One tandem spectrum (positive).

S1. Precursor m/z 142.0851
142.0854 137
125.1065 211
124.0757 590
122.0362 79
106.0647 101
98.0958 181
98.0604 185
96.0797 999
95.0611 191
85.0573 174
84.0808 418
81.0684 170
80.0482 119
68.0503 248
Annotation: Losses from the precursor: 2 H2O to 106.0647, CO2 to 98.0958, CH2O2 to 96.0797. Low-mass fragments fit 124.0757 C7H10NO+, 98.0958 C6H12N+, 98.0604 C5H8NO+, 96.0797 C6H10N+, 95.0611 C5H7N2+, 84.0808 C5H10N+. Possible markers: 84.0808 (lysine or pipecolate immonium). Retention time: 0.3 min.

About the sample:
Source: Homo sapiens
Mass spectrometer: maXis
This injection: treatment: before probiotic supplement; clinical group: pregnant; method: C18 RP-UHPLC, positive, Bruker maXis Impact; material: urine
Title: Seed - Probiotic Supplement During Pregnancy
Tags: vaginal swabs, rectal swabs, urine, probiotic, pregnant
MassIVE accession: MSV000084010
